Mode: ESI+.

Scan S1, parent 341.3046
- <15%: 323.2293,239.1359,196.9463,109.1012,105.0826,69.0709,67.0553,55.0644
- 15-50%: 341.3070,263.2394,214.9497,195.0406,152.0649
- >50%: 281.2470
Tentative composition C21H41O3+. This scan alone may not settle the call. Elutes at 59 s.

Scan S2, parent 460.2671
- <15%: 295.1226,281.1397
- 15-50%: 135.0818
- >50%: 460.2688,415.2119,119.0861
Tentative composition C26H38NO6+. Elutes at 42 s.
Peak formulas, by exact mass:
  460.2688 = precursor
  415.2119 = C24H31O6+ loss of C2H7N
  281.1397 = C15H21O5+ loss of C11H17NO
  119.0861 = C9H11+

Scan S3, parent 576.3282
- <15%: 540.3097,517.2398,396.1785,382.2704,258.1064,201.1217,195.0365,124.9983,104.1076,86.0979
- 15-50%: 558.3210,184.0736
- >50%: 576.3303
Ion C28H51NO9P+, likely [M+H]+ of C28H50NO9P; structure open. Class: Glycerophospholipids. Elutes at 37 s.
Peak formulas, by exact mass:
  576.3303 = precursor
  558.3210 = C28H49NO8P+ loss of H2O
  540.3097 = C28H47NO7P+ loss of 2 H2O
  396.1785 = C16H31NO8P+ loss of C12H20O
  382.2704 = C18H41NO5P+ loss of C10H10O4
  184.0736 = C5H15NO4P+
  104.1076 = C5H14NO+

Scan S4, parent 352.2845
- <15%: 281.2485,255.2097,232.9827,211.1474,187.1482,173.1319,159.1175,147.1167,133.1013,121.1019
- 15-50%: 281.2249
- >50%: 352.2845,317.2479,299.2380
Ion C21H38NO3+, likely [M+NH4]+ of C21H34O3; structure open. Class: Steroids and steroid derivatives. Elutes at 54 s.
Peak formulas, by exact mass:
  352.2845 = precursor
  317.2479 = C21H33O2+ loss of H2O + NH3
  299.2380 = C21H31O+ loss of 2 H2O + NH3
  281.2485 = C18H33O2+ loss of C3H5NO
  187.1482 = C14H19+ loss of C7H19NO3
  173.1319 = C13H17+ loss of C8H21NO3
  159.1175 = C12H15+ loss of C9H23NO3
  147.1167 = C11H15+
  133.1013 = C10H13+
  121.1019 = C9H13+
Candidates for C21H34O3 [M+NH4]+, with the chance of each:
  5alpha-pregnan-3alpha,11beta-diol-20-one, CC(=O)C1CCC2C3CCC4CC(O)CCC4(C)C3C(O)CC12C: 14%
  CC(=O)C1CCC2C3CC(O)C4CC(O)CCC4(C)C3CCC12C: 10%
  3alpha,12alpha-Dihydroxy-5beta-pregnan-20-one, CC(=O)C1CCC2C3CCC4CC(O)CCC4(C)C3CC(O)C12C: 4%
  CC(=O)C1(O)CCC2C3CCC4CC(O)CCC4(C)C3CCC21C: 4%
  something else: 68%

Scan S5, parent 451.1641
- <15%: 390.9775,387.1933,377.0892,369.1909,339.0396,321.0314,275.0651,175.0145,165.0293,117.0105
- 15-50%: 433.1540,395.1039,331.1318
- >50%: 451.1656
Losses from the precursor: H2O to 433.1540, C4H8 to 395.1039. Elutes at 52 s.

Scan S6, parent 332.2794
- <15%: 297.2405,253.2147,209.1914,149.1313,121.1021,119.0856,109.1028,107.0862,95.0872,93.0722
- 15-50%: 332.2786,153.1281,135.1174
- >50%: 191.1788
The ion is C18H38NO4+. This scan alone may not settle the call. Much of the strong signal is not assigned to this ion. Elutes at 54 s.

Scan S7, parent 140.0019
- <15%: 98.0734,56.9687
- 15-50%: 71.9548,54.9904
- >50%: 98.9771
Reads as inorganic or metal-containing ion. Elutes at 56 s.

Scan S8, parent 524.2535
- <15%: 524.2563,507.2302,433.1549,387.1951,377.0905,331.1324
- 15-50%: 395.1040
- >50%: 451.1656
Unknown. Elutes at 54 s.

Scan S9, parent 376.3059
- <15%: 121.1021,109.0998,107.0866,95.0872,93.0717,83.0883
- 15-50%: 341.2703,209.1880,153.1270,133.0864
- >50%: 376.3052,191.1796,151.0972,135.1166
Tentative composition C20H42NO5+. Elutes at 54 s.
Peak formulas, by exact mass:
  376.3052 = precursor
  341.2703 = C20H37O4+ loss of H2O + NH3
  191.1796 = C14H23+ loss of C6H19NO5
  153.1270 = C10H17O+
  151.0972 = C6H15O4+
  135.1166 = C10H15+
  121.1021 = C9H13+
  107.0866 = C8H11+

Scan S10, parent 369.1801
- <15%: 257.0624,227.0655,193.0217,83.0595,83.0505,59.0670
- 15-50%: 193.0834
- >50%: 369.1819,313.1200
Tentative composition C21H25N2O4+. This scan alone may not settle the call. Elutes at 57 s.
Peak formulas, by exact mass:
  369.1819 = precursor
  313.1200 = C17H17N2O4+ loss of C4H8

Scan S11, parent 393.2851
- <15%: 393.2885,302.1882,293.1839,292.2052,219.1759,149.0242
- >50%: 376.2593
[M+NH4]+ of C21H33N3O3; best candidate, uncertain: CC(C)(C)C(=O)Nc1cc(NC(=O)C(C)(C)C)cc(NC(=O)C(C)(C)C)c1. Class: Benzene and substituted derivatives. Elutes at 62 s.
Peak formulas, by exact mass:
  393.2885 = precursor
  376.2593 = C21H34N3O3+ loss of NH3
  149.0242 = C8H5O3+
Candidates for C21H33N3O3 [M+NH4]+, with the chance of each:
  CC(C)(C)C(=O)Nc1cc(NC(=O)C(C)(C)C)cc(NC(=O)C(C)(C)C)c1: 63%
  N-[3,5-bis(2-methylbutanoylamino)phenyl]-2-methylbutanamide, CCC(C)C(=O)Nc1cc(NC(=O)C(C)CC)cc(NC(=O)C(C)CC)c1: 5%
  something else: 32%

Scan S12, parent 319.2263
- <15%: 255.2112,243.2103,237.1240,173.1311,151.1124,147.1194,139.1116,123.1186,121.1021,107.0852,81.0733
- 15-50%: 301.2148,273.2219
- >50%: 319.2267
The ion is C20H31O3+. Elutes at 43 s.

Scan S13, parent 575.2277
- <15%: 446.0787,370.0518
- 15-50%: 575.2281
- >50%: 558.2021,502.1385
Losses from the precursor: NH3 to 558.2021. Formula candidates: C34H31N4O5+ 0.19. Elutes at 50 s.

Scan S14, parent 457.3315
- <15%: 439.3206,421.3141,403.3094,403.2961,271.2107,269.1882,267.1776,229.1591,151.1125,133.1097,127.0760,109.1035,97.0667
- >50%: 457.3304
The ion is C29H45O4+. Elutes at 57 s.

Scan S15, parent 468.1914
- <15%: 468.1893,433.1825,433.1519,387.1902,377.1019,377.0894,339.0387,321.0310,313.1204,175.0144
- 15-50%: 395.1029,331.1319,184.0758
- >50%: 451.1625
Formula candidates: C21H31N3O7P+ 0.18. Elutes at 60 s.

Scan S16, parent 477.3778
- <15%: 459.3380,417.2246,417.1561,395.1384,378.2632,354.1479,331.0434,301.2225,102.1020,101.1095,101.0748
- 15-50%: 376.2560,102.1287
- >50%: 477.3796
Low-mass fragments fit 102.1287 C6H16N+, 102.1020 C4H12N3+. Elutes at 40 s.

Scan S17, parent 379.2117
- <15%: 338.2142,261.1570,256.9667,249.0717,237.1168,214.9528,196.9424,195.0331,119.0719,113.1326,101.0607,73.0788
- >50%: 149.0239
Tentative composition C21H31O6+. Class: Benzene and substituted derivatives. Elutes at 59 s.
Peak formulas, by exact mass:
  149.0239 = C8H5O3+
  113.1326 = C8H17+
  101.0607 = C5H9O2+

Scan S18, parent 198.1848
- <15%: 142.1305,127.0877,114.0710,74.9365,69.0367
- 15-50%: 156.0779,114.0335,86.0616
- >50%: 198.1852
Tentative composition C12H24NO+. Elutes at 53 s.

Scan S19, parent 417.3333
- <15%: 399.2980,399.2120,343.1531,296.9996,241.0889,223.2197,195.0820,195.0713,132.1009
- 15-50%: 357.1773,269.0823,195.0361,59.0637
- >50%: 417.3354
Tentative composition C22H45N2O5+. This ion alone may not settle the call. Elutes at 54 s.

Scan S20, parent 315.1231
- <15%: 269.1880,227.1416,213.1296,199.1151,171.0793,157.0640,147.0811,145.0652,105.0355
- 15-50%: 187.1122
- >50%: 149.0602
[M+H]+ of C18H18O5; best candidate, uncertain: Diethylene glycol dibenzoate, O=C(OCCOCCOC(=O)c1ccccc1)c1ccccc1. Elutes at 41 s.
Peak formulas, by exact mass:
  187.1122 = C13H15O+ loss of C5H4O4
  149.0602 = C9H9O2+ loss of C9H10O3
  145.0652 = C10H9O+ loss of C8H10O4
Candidates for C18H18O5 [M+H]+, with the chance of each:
  Diethylene glycol dibenzoate, O=C(OCCOCCOC(=O)c1ccccc1)c1ccccc1: 66%
  something else: 34%

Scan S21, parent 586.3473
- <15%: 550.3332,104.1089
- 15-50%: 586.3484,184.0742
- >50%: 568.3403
Losses from the precursor: H2O to 568.3403. Formula candidates: C28H54NNaO8P+ 0.34. Elutes at 43 s.

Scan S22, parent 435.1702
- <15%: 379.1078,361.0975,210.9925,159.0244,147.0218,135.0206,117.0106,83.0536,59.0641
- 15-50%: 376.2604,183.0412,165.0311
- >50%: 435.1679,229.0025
Ion C19H33O7P2+, likely [M+H]+ of C19H32O7P2; structure open. Class: Benzene and substituted derivatives. This scan alone may not settle the call. Elutes at 39 s.
Peak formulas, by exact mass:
  435.1679 = precursor
  379.1078 = C15H25O7P2+ loss of C4H8
  361.0975 = C15H23O6P2+ loss of C4H10O
  229.0025 = C5H11O6P2+
  210.9925 = C5H9O5P2+
  165.0311 = C5H10O4P+
  147.0218 = C5H8O3P+
  135.0206 = C4H8O3P+
Candidates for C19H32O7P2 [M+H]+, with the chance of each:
  CC(C)(C)c1ccc(OP2OCC(CO)(COP(O)O)CO2)c(C(C)(C)C)c1 (in silico): 16%
  something else: 84%

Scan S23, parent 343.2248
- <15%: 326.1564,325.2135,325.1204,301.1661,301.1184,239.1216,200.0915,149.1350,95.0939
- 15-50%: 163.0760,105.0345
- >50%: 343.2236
[M+Na]+ of C20H32O3, probably Grindelic acid, CC1=CCC2C(C)(C)CCCC2(C)C12CCC(C)(CC(=O)O)O2. Elutes at 51 s.
Peak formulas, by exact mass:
  343.2236 = precursor
  325.2135 = C20H30NaO2+ loss of H2O
  163.0760 = C10H11O2+ loss of C10H21NaO
  105.0345 = C7H5O+
Candidates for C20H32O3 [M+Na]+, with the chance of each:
  Grindelic acid, CC1=CCC2C(C)(C)CCCC2(C)C12CCC(C)(CC(=O)O)O2: 75%
  something else: 25%

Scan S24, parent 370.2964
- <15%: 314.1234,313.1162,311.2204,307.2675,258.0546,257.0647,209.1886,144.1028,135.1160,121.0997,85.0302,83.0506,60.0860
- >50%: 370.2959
Tentative composition C21H40NO4+. This scan alone may not settle the call. Elutes at 49 s.

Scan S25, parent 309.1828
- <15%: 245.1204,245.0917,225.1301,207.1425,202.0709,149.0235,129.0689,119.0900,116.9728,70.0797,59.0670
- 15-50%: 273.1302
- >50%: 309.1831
Tentative composition C16H30KO3+. This ion alone may not settle the call. Elutes at 53 s.

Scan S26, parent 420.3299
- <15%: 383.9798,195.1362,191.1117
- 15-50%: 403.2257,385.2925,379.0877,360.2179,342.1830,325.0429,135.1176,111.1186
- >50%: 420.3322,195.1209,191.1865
Tentative composition C22H46NO6+. This scan alone may not settle the call. Elutes at 54 s.

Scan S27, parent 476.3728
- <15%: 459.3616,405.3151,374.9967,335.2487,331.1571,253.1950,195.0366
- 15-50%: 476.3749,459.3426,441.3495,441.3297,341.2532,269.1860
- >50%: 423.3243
The ion is C29H50NO4+. Elutes at 62 s.

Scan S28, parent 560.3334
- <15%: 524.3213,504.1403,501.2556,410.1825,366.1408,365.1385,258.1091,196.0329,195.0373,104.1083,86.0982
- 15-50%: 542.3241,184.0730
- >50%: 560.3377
Losses from the precursor: H2O to 542.3241. Formula candidates: C30H46N3O7+ 0.55. The first would be C30H45N3O7 as [M+H]+. Under C30H46N3O7+: fragment formulas: 542.3241 C30H44N3O6+, 184.0730 C7H10N3O3+. Elutes at 55 s.

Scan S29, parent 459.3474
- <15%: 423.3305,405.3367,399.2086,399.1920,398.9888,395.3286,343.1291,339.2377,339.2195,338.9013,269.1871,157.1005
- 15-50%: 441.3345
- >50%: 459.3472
Tentative composition C29H47O4+. This scan alone may not settle the call. Elutes at 64 s.

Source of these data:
Source given for the study: Homo sapiens/Rattus norvegicus
Method: QTOF positive mode
Title: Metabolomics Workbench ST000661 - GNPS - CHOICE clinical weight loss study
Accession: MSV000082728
